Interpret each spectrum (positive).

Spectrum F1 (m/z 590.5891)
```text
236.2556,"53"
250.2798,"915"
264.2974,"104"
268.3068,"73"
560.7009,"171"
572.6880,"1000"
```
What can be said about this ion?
Ion formula C39H76NO2+; adduct and structure open. A better scan would help confirm this. Some main peaks are unassigned, so the spectrum may be mixed. Retention time: 62.6 min.

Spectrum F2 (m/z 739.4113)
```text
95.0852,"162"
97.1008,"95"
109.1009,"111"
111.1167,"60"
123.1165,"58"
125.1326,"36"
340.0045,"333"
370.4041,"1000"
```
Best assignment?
Fragments with one fitting formula: 123.1165 C9H15+, 111.1167 C8H15+, 109.1009 C8H13+, 97.1008 C7H13+, 95.0852 C7H11+. Candidate ion formulas, none certain: C36H59N4O12+ (81% of fragment height). Retention time: 63.0 min.

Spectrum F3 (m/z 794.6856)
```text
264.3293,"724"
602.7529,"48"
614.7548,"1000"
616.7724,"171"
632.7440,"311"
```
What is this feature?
Ion formula C48H92NO7+; adduct and structure open. A better scan would help confirm this. Some main peaks are unassigned, so the spectrum may be mixed. Retention time: 63.1 min.

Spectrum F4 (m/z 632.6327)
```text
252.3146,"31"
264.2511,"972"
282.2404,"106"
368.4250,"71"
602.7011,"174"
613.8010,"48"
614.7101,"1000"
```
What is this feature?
Likely inorganic or metal-containing ion. Retention time: 63.1 min.

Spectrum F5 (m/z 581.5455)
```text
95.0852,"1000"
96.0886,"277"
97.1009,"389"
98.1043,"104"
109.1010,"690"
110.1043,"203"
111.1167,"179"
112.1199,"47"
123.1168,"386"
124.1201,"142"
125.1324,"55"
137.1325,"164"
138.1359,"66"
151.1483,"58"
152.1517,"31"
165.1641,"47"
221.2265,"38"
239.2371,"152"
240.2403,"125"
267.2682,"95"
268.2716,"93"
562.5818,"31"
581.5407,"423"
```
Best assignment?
Fragments with one fitting formula: 151.1483 C11H19+, 137.1325 C10H17+, 125.1324 C9H17+, 123.1168 C9H15+, 111.1167 C8H15+, 109.1010 C8H13+, 97.1009 C7H13+, 95.0852 C7H11+. Retention time: 63.2 min.

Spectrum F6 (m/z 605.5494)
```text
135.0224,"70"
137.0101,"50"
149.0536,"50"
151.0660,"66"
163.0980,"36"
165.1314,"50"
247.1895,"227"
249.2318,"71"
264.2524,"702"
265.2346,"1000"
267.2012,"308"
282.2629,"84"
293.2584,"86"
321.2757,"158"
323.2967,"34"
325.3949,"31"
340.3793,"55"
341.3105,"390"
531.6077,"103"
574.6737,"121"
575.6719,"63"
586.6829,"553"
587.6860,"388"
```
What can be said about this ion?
Ion formula probably C39H73O4+. Some main peaks are unassigned, so the spectrum may be mixed. Retention time: 63.3 min.

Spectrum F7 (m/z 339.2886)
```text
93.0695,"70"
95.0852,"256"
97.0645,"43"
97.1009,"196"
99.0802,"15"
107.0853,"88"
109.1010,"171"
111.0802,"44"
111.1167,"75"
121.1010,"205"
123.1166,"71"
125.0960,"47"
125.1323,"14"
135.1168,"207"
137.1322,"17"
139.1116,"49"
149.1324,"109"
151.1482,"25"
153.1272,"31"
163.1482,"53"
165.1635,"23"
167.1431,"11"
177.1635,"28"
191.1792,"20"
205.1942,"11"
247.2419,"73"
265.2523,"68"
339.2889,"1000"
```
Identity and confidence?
Ion C21H39O3+, likely [M+H-H2O]+ of C21H40O4; structure open. Retention time: 63.4 min.
Assigned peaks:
93.0695 C7H9+
95.0852 C7H11+
97.0645 C6H9O+
97.1009 C7H13+
99.0802 C6H11O+
107.0853 C8H11+
109.1010 C8H13+
111.0802 C7H11O+
111.1167 C8H15+
121.1010 C9H13+
123.1166 C9H15+
125.0960 C8H13O+
125.1323 C9H17+
135.1168 C10H15+
137.1322 C10H17+
139.1116 C9H15O+
149.1324 C11H17+ (loss of C10H22O3)
151.1482 C11H19+ (loss of C10H20O3)
153.1272 C10H17O+ (loss of C11H22O2)
163.1482 C12H19+ (loss of C9H20O3)
165.1635 C12H21+ (loss of C9H18O3)
167.1431 C11H19O+ (loss of C10H20O2)
177.1635 C13H21+ (loss of C8H18O3)
191.1792 C14H23+ (loss of C7H16O3)
205.1942 C15H25+ (loss of C6H14O3)
247.2419 C18H31+ (loss of C3H8O3)
265.2523 C18H33O+ (loss of C3H6O2)
339.2889 precursor

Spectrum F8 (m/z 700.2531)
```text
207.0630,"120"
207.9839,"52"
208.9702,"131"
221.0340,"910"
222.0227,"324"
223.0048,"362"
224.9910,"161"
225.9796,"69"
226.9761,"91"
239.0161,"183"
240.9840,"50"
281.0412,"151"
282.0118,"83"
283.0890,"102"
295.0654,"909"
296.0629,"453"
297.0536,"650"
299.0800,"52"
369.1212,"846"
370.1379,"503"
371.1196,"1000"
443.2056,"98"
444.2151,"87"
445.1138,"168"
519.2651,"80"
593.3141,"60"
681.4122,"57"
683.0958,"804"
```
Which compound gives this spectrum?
Likely siloxane background ion. A better scan would help confirm this. Retention time: 63.5 min.

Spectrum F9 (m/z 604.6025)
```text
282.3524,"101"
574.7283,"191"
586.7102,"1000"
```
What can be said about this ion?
Ion formula C40H78NO2+; adduct and structure open. A better scan would help confirm this. Some main peaks are unassigned, so the spectrum may be mixed. Retention time: 63.5 min.

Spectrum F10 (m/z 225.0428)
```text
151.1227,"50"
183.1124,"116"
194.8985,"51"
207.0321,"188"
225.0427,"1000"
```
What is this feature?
Likely siloxane background ion. Retention time: 63.6 min.

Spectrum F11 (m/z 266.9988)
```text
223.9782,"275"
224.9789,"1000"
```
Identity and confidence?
Likely inorganic or metal-containing ion. Retention time: 63.7 min.

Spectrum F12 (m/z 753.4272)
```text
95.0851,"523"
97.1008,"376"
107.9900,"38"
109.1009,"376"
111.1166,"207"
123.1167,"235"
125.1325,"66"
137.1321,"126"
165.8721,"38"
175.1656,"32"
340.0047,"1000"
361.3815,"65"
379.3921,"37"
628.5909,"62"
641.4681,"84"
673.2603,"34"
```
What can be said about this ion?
Fragments with one fitting formula: 137.1321 C10H17+, 125.1325 C9H17+, 123.1167 C9H15+, 111.1166 C8H15+, 109.1009 C8H13+, 97.1008 C7H13+, 95.0851 C7H11+. Retention time: 63.9 min.

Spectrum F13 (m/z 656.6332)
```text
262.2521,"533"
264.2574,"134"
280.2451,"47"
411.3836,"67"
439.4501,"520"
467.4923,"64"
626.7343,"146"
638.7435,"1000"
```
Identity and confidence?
Ion formula C44H82NO2+; adduct and structure open. A better scan would help confirm this. Some main peaks are unassigned, so the spectrum may be mixed. Retention time: 64.1 min.

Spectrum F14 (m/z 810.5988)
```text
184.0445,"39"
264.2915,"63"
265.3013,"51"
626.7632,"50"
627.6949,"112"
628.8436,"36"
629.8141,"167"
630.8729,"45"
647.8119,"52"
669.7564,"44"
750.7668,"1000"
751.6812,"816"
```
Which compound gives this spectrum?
Ion formula probably C46H85NO8P+. Some main peaks are unassigned, so the spectrum may be mixed. Retention time: 64.2 min.

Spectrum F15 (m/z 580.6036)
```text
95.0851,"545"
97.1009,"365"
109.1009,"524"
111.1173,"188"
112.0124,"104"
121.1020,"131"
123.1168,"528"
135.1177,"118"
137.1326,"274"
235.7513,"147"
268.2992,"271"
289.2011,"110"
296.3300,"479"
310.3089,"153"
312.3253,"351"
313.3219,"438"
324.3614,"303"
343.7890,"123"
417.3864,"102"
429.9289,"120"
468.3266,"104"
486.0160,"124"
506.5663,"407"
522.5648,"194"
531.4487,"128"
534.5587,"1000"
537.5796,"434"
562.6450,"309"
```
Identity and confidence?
Ion C38H78NO2+, likely [M+H]+ of C38H77NO2; structure open. A better scan would help confirm this. Retention time: 64.4 min.
Assigned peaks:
95.0851 C7H11+
97.1009 C7H13+
109.1009 C8H13+
111.1173 C8H15+
121.1020 C9H13+
123.1168 C9H15+
135.1177 C10H15+
137.1326 C10H17+
268.2992 C18H38N+
296.3300 C20H42N+
310.3089 C20H40NO+
312.3253 C20H42NO+
324.3614 C22H46N+
506.5663 C35H72N+ (loss of C3H6O2)
534.5587 C36H72NO+ (loss of C2H6O)

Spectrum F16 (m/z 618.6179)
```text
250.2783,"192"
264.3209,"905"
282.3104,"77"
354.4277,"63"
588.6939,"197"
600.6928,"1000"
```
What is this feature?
Ion formula C41H80NO2+; adduct and structure open. A better scan would help confirm this. Some main peaks are unassigned, so the spectrum may be mixed. Retention time: 64.5 min.

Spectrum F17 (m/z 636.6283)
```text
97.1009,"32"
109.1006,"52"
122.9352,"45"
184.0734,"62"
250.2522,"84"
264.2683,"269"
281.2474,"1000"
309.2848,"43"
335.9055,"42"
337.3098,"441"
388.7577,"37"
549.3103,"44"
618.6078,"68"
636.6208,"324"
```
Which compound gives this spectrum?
Probably Cer 41:1;O2, C41H81NO3, as [M+H]+. Retention time: 64.5 min.
Assigned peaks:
109.1006 C8H13+
250.2522 C17H32N+
264.2683 C18H34N+
281.2474 C18H33O2+
337.3098 C22H41O2+
636.6208 precursor

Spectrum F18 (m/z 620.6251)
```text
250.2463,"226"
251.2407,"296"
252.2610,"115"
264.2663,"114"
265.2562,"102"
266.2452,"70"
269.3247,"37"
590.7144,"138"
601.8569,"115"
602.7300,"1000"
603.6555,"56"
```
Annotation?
Ion formula probably C41H80NO2+. What was isolated is the M+2 isotope of that ion. Retention time: 64.7 min.

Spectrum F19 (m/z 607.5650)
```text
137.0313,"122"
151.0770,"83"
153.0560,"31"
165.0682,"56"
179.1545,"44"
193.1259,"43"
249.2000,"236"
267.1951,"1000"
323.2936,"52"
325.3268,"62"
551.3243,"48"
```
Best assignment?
Ion formula probably C39H75O4+. Retention time: 65.0 min.
Assigned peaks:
267.1951 C16H27O3+
323.2936 C21H39O2+

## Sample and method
Organism: Homo sapiens
Mass spectrometer: LTQ Orbitrap Velos
Preparation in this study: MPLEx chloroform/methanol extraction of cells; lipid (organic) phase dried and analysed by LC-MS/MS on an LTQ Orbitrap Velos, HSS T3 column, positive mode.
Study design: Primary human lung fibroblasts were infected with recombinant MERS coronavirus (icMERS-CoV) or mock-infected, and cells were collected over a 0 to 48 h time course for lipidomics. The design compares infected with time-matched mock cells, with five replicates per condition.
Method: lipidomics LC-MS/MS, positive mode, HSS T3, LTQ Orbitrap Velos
Treatment: icMERS-CoV infection
Time: 12 h
Material: primary lung fibroblasts
Title: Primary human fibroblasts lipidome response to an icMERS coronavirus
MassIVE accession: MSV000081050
